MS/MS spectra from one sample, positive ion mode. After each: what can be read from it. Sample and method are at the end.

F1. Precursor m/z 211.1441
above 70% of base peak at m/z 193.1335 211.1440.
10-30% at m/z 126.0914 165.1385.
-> Tentatively 8-(1H-imidazol-5-yl)octanoic acid, O=C(O)CCCCCCCc1cnc[nH]1 (C11H18N2O2, [M+H]+). Confidence 0.52. Elutes at 115 s.
Chance of each structure for C11H18N2O2 [M+H]+: 0.52 8-(1H-imidazol-5-yl)octanoic acid, O=C(O)CCCCCCCc1cnc[nH]1; 0.48 something else
Annotated peaks: m/z 126.0914 C7H12NO+; m/z 165.1385 C10H17N2+; m/z 193.1335 C11H17N2O+; m/z 211.1440 C11H19N2O2+ precursor

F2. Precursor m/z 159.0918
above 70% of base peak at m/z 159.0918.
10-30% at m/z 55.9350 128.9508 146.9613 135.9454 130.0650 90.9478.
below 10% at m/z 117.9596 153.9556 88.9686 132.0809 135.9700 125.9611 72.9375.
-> Ion formula C10H11N2+; adduct and structure open. A better scan would help confirm this. Elutes at 131 s.

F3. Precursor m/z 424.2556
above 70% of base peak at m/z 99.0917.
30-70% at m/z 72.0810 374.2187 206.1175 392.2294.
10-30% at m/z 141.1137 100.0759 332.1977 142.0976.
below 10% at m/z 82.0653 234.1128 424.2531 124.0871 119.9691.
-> Losses from the precursor: CH4O to 392.2294. Ranked ion formulas (unconfirmed): C20H34N5O5+ 0.58. If right, neutral C20H33N5O5, [M+H]+. Under C20H34N5O5+: main product ions: 392.2294 C19H30N5O4+, 374.2187 C19H28N5O3+, 332.1977 C18H26N3O3+, 234.1128 C13H16NO3+, 206.1175 C12H16NO2+, 142.0976 C6H12N3O+, 141.1137 C6H13N4+, 124.0871 C6H10N3+, 100.0759 C5H10NO+, 99.0917 C5H11N2+, 82.0653 C5H8N+, 72.0810 C4H10N+. Elutes at 137 s.

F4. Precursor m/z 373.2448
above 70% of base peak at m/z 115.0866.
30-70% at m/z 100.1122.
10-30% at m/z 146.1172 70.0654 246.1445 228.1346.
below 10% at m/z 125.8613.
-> Ranked ion formulas (unconfirmed): C17H33N4O5+ 0.74. If right, neutral C17H32N4O5, [M+H]+. Under C17H33N4O5+: fragment formulas: 246.1445 C10H20N3O4+, 228.1346 C10H18N3O3+, 146.1172 C7H16NO2+, 115.0866 C5H11N2O+, 100.1122 C6H14N+, 70.0654 C4H8N+. Elutes at 139 s.

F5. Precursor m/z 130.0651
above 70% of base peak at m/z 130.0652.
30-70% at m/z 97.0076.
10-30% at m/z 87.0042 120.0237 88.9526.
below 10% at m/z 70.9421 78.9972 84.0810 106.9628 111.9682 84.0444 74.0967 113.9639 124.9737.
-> Ion formula C9H8N+; adduct and structure open. A better scan would help confirm this. Elutes at 141 s.

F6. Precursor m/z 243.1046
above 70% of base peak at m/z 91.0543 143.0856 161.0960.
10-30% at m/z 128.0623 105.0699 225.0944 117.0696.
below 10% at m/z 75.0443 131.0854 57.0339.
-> C12H19O3S+; most likely C12H18O3S as [M+H]+. No structure assigned. Confidence 0.87. Elutes at 144 s.
Annotated peaks: m/z 57.0339 C3H5O+; m/z 75.0443 C3H7O2+; m/z 91.0543 C7H7+; m/z 105.0699 C8H9+; m/z 117.0696 C9H9+; m/z 128.0623 C10H8+•; m/z 131.0854 C10H11+; m/z 143.0856 C11H11+; m/z 161.0960 C11H13O+; m/z 225.0944 C12H17O2S+

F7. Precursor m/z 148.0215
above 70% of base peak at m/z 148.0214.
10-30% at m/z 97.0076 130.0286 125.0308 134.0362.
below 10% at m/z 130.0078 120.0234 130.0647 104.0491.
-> Unknown. Elutes at 148 s.

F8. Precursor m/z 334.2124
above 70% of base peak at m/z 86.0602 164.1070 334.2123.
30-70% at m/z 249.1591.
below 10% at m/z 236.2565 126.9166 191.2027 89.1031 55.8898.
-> C18H28N3O3+; most likely C18H27N3O3 as [M+H]+. No structure assigned. Confidence 0.81. Elutes at 150 s.
Annotated peaks: m/z 86.0602 C4H8NO+; m/z 164.1070 C10H14NO+; m/z 249.1591 C14H21N2O2+; m/z 334.2123 C18H28N3O3+ precursor

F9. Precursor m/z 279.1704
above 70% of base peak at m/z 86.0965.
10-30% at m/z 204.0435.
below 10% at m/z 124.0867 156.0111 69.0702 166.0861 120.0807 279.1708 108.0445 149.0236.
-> [M+H]+ of C15H22N2O3; a weak lead is H-Leu-Phe-OH, CC(C)CC(N)C(=O)NC(Cc1ccccc1)C(=O)O or something close to it. Confidence 0.50. Elutes at 155 s.
Chance of each structure for C15H22N2O3 [M+H]+: 0.16 H-Ile-Phe, CCC(C)C(N)C(=O)NC(Cc1ccccc1)C(=O)O; 0.12 H-Leu-Phe-OH, CC(C)CC(N)C(=O)NC(Cc1ccccc1)C(=O)O; 0.72 something else
Annotated peaks: m/z 69.0702 C5H9+; m/z 86.0965 C5H12N+; m/z 120.0807 C8H10N+; m/z 166.0861 C9H12NO2+; m/z 279.1708 C15H23N2O3+ precursor

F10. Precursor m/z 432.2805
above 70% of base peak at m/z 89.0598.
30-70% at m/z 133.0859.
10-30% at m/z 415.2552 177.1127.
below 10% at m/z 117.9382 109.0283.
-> [M+NH4]+ of C18H38O10, probably Nonaethylene glycol, OCCOCCOCCOCCOCCOCCOCCOCCOCCO. Confidence 0.87. Elutes at 158 s.
Chance of each structure for C18H38O10 [M+NH4]+: 0.87 Nonaethylene glycol, OCCOCCOCCOCCOCCOCCOCCOCCOCCO; 0.13 something else
Annotated peaks: m/z 89.0598 C4H9O2+ from *CCOCCO; m/z 109.0283 C6H5O2+; m/z 133.0859 C6H13O3+ from *CCOCCOCCO; m/z 177.1127 C8H17O4+ from *CCOCCOCCOCCO

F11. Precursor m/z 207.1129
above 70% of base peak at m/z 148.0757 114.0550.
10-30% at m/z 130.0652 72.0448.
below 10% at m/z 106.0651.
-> Tentatively N-Acetylkynuramine, CC(=O)NCCC(=O)c1ccccc1N (C11H14N2O2, [M+H]+). Confidence 0.66. Elutes at 158 s.
Chance of each structure for C11H14N2O2 [M+H]+: 0.66 N-Acetylkynuramine, CC(=O)NCCC(=O)c1ccccc1N; 0.34 something else
Annotated peaks: m/z 72.0448 C3H6NO+; m/z 106.0651 C7H8N+; m/z 114.0550 C5H8NO2+; m/z 130.0652 C9H8N+; m/z 148.0757 C9H10NO+

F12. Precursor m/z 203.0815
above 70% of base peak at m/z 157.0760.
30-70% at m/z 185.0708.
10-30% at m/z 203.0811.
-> C11H11N2O2+; most likely C11H10N2O2 as [M+H]+. No structure assigned. Confidence 0.89. Elutes at 161 s.
Annotated peaks: m/z 157.0760 C10H9N2+; m/z 185.0708 C11H9N2O+; m/z 203.0811 C11H11N2O2+ precursor

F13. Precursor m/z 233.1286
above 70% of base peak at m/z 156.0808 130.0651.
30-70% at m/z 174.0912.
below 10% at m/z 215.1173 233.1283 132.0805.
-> Tentatively N-acetyl-l-tryptophanol, CC(=O)NC(CO)Cc1c[nH]c2ccccc12 (C13H16N2O2, [M+H]+). Class: Indoles and derivatives. Confidence 0.62. Elutes at 166 s.
Chance of each structure for C13H16N2O2 [M+H]+: 0.62 N-acetyl-l-tryptophanol, CC(=O)NC(CO)Cc1c[nH]c2ccccc12; 0.38 something else
Annotated peaks: m/z 130.0651 C9H8N+; m/z 156.0808 C11H10N+; m/z 174.0912 C11H12NO+; m/z 215.1173 C13H15N2O+; m/z 233.1283 C13H17N2O2+ precursor

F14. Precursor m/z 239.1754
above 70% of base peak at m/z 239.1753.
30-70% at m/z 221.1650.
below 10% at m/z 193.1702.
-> C13H23N2O2+; most likely C13H22N2O2 as [M+H]+. No structure assigned. Confidence 0.87. Elutes at 168 s.
Annotated peaks: m/z 193.1702 C12H21N2+; m/z 221.1650 C13H21N2O+; m/z 239.1753 C13H23N2O2+ precursor

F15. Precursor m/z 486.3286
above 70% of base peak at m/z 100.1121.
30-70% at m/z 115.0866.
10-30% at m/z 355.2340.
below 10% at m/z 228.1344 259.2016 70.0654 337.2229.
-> C23H44N5O6+; most likely C23H43N5O6 as [M+H]+. No structure assigned. Confidence 0.82. Elutes at 168 s.
Annotated peaks: m/z 70.0654 C4H8N+; m/z 100.1121 C6H14N+; m/z 115.0866 C5H11N2O+; m/z 228.1344 C10H18N3O3+; m/z 259.2016 C13H27N2O3+; m/z 337.2229 C17H29N4O3+; m/z 355.2340 C17H31N4O4+

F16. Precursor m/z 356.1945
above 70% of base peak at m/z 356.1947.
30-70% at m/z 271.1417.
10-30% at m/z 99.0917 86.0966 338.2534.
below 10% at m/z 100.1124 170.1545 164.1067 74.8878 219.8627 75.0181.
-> C18H27N3NaO3+; most likely C18H27N3O3 as [M+Na]+. No structure assigned. This ion alone may not settle the call. Confidence 0.85. Elutes at 171 s.
Annotated peaks: m/z 86.0966 C5H12N+; m/z 99.0917 C5H11N2+; m/z 100.1124 C6H14N+; m/z 164.1067 C10H14NO+; m/z 170.1545 C10H20NO+; m/z 271.1417 C14H20N2NaO2+; m/z 356.1947 C18H27N3NaO3+ precursor

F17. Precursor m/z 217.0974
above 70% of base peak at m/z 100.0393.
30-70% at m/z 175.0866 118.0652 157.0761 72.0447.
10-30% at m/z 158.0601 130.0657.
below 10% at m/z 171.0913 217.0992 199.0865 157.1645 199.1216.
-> Tentatively N-Acetyl-beta-oxotryptamine, CC(=O)NCC(=O)c1c[nH]c2ccccc12 (C12H12N2O2, [M+H]+). Confidence 0.70. Elutes at 173 s.
Chance of each structure for C12H12N2O2 [M+H]+: 0.70 N-Acetyl-beta-oxotryptamine, CC(=O)NCC(=O)c1c[nH]c2ccccc12; 0.04 N-[(1S)-1-(1H-indol-3-yl)-2-oxoethyl]acetamide, CC(=O)NC(C=O)c1c[nH]c2ccccc12; 0.26 something else
Annotated peaks: m/z 72.0447 C3H6NO+; m/z 100.0393 C4H6NO2+; m/z 118.0652 C8H8N+; m/z 130.0657 C9H8N+; m/z 157.0761 C10H9N2+; m/z 158.0601 C10H8NO+; m/z 171.0913 C11H11N2+; m/z 175.0866 C10H11N2O+; m/z 199.0865 C12H11N2O+; m/z 217.0992 C12H13N2O2+ precursor

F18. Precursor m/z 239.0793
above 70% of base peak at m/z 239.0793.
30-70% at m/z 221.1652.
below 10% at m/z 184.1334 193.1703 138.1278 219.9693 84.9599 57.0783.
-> Ion formula C12H12N2NaO2+; adduct and structure open. This ion alone may not settle the call. Elutes at 175 s.

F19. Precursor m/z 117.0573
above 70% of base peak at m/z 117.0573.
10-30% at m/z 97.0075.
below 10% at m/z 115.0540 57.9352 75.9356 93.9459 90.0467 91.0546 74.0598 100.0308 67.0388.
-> Losses from the precursor: NH3 to 100.0308, HCN to 90.0467. Elutes at 180 s.

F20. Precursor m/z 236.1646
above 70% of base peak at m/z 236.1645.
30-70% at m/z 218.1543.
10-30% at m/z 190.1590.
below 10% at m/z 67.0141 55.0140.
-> C14H22NO2+; most likely C14H21NO2 as [M+H]+. No structure assigned. Confidence 0.76. Elutes at 181 s.
Annotated peaks: m/z 190.1590 C13H20N+; m/z 218.1543 C14H20NO+; m/z 236.1645 C14H22NO2+ precursor

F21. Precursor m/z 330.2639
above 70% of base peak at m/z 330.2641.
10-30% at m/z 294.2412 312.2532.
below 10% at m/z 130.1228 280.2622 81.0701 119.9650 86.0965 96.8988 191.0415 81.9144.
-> Ion formula C18H36NO4+; adduct and structure open. Elutes at 185 s.

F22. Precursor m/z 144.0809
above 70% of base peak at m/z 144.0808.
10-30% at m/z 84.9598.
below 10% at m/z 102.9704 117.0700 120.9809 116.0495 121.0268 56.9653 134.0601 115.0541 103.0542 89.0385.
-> Best ion formula, uncertain: C10H10N+. Elutes at 188 s.

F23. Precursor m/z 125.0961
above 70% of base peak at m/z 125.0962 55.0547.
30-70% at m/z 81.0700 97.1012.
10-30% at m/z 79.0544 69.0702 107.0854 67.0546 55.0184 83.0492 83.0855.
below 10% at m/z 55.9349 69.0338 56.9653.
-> C8H13O+; most likely C8H12O as [M+H]+. No structure assigned. Confidence 0.78. Elutes at 196 s.
Annotated peaks: m/z 55.0184 C3H3O+; m/z 55.0547 C4H7+; m/z 67.0546 C5H7+; m/z 69.0338 C4H5O+; m/z 69.0702 C5H9+; m/z 79.0544 C6H7+; m/z 81.0700 C6H9+; m/z 83.0492 C5H7O+; m/z 83.0855 C6H11+; m/z 97.1012 C7H13+; m/z 107.0854 C8H11+; m/z 125.0962 C8H13O+ precursor

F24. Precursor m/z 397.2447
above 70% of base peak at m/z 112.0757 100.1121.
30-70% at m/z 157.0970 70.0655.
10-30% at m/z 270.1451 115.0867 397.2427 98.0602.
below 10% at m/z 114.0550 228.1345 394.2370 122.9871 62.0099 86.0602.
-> Best ion formula, uncertain: C19H33N4O5+. Confidence 0.70. Elutes at 196 s.
Annotated peaks: m/z 70.0655 C4H8N+; m/z 98.0602 C5H8NO+; m/z 100.1121 C6H14N+; m/z 112.0757 C6H10NO+; m/z 114.0550 C5H8NO2+; m/z 115.0867 C5H11N2O+; m/z 157.0970 C7H13N2O2+; m/z 228.1345 C10H18N3O3+; m/z 270.1451 C12H20N3O4+; m/z 397.2427 C19H33N4O5+ precursor

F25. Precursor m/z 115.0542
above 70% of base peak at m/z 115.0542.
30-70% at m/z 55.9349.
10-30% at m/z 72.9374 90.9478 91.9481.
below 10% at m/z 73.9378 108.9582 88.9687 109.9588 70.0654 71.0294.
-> Reads as inorganic or metal-containing ion. Confidence 0.80. Elutes at 198 s.

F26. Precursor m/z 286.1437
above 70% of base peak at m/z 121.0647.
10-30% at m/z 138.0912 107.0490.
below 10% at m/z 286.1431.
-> [M+H]+ of C17H19NO3, probably 3-(4-hydroxyphenyl)-N-[2-(4-hydroxyphenyl)ethyl]propanamide, O=C(CCc1ccc(O)cc1)NCCc1ccc(O)cc1. Confidence 0.72. Elutes at 200 s.
Chance of each structure for C17H19NO3 [M+H]+: 0.72 3-(4-hydroxyphenyl)-N-[2-(4-hydroxyphenyl)ethyl]propanamide, O=C(CCc1ccc(O)cc1)NCCc1ccc(O)cc1; 0.28 something else
Annotated peaks: m/z 107.0490 C7H7O+ hydroxybenzyl; m/z 121.0647 C8H9O+ from *CCc1ccc(O)cc1; m/z 138.0912 C8H12NO+ from *NCCc1ccc(O)cc1; m/z 286.1431 C17H20NO3+ precursor

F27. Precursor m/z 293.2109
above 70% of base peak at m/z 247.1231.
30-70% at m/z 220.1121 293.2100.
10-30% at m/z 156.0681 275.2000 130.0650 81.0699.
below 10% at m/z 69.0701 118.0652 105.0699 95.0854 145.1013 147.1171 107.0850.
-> Best ion formula, uncertain: C18H29O3+. Elutes at 205 s.

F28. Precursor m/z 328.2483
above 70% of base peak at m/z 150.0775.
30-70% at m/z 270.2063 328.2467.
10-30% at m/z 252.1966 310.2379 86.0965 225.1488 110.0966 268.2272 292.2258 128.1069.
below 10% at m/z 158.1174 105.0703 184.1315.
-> C18H34NO4+; most likely C18H33NO4 as [M+H]+. No structure assigned. A better scan would help confirm this. Confidence 0.70. Elutes at 207 s.
Annotated peaks: m/z 86.0965 C5H12N+; m/z 105.0703 C8H9+; m/z 110.0966 C7H12N+; m/z 128.1069 C7H14NO+; m/z 158.1174 C8H16NO2+; m/z 225.1488 C13H21O3+; m/z 252.1966 C15H26NO2+; m/z 268.2272 C16H30NO2+; m/z 270.2063 C15H28NO3+; m/z 310.2379 C18H32NO3+; m/z 328.2467 C18H34NO4+ precursor

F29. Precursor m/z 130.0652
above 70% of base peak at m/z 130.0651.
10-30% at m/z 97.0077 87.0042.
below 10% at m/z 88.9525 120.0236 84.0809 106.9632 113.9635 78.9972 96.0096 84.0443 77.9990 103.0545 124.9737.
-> Ion formula C9H8N+; adduct and structure open. A better scan would help confirm this. Elutes at 218 s.

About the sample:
Source given for the study: environmental samples
Acquired on: Q Exactive
Method: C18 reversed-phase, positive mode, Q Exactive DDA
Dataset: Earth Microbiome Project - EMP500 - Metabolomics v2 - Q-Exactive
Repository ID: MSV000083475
